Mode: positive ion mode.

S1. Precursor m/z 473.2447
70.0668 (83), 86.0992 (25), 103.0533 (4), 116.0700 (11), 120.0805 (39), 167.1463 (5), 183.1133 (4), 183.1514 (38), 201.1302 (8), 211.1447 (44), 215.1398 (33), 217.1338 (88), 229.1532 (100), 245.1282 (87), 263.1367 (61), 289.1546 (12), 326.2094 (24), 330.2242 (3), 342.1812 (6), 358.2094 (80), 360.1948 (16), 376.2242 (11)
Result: By mass alone: 120.0805 C8H10N+, 116.0700 C5H10NO2+. Possible markers: 120.0805 (phenylalanine immonium). No confident formula. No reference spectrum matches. tR 860 s.

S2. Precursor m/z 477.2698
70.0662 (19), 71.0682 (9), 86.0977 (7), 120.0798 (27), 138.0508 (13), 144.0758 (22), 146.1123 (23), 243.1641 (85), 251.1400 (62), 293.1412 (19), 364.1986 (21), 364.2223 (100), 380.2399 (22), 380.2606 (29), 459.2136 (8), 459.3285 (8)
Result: By mass alone: 144.0758 C5H10N3O2+, 70.0662 C4H8N+. Possible markers: 70.0662 (proline immonium). No confident formula. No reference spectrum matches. tR 861 s.

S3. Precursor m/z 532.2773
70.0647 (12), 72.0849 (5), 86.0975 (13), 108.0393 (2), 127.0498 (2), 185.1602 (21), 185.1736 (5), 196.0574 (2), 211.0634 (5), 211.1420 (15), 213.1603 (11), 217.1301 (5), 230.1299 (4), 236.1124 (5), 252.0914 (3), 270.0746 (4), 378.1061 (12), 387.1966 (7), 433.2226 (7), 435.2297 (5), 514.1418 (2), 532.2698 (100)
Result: By mass alone: 127.0498 C5H7N2O2+, 86.0975 C5H12N+, 70.0647 C4H8N+. Possible markers: 86.0975 (leucine or isoleucine immonium), 70.0647 (proline immonium). No confident formula. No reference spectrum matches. tR 861 s.

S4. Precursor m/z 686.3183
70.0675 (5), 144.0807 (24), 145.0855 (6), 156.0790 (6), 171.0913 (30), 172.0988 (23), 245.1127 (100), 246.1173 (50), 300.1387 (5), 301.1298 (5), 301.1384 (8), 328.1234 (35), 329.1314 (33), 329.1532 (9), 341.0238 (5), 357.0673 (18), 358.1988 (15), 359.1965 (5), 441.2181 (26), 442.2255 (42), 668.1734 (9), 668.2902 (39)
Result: By mass alone: 171.0913 C11H11N2+, 144.0807 C10H10N+. Tentative formulas, best first: C38H48N5O3S2+ (score 0.10, explains 94%). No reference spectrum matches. tR 861 s.

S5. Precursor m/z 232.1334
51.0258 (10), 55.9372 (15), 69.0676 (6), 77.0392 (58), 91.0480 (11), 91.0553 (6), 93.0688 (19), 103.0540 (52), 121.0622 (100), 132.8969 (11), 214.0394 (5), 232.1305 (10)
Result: By mass alone: 103.0540 C8H7+, 91.0553 C7H7+, 77.0392 C6H5+. No confident formula. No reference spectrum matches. tR 863 s.

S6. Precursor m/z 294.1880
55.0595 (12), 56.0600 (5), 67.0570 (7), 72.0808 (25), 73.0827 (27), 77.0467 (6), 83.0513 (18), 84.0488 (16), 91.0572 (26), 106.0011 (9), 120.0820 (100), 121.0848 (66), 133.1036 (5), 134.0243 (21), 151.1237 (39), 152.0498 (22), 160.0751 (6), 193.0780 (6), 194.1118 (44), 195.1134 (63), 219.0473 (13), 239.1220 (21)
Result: By mass alone: 121.0848 C5H13O3+, 120.0820 C8H10N+, 72.0808 C4H10N+. Possible markers: 120.0820 (phenylalanine immonium). No confident formula. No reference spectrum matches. tR 863 s.

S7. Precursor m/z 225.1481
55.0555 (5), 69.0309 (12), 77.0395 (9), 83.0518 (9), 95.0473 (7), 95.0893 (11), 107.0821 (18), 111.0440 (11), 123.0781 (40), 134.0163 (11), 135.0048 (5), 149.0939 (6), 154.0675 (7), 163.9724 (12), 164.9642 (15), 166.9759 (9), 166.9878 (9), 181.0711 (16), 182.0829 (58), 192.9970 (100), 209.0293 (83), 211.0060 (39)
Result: Best ion formula, uncertain: C13H21O3+. This ion alone may not settle the call. Much of the strong signal is not assigned to this ion. tR 864 s.

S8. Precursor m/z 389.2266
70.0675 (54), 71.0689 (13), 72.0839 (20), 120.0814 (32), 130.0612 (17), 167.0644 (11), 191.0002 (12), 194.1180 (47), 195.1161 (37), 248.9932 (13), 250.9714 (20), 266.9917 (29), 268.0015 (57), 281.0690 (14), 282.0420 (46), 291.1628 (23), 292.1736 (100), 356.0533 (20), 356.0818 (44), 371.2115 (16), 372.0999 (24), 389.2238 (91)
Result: Best ion formula, uncertain: C21H30N3O4+. What was isolated is the M+1 isotope of that ion. tR 866 s.

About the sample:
Source given for the study: vinegar
Mass spectrometer: Agilent 5977B,  TripleTOF5600
Material: commercial vinegar
Data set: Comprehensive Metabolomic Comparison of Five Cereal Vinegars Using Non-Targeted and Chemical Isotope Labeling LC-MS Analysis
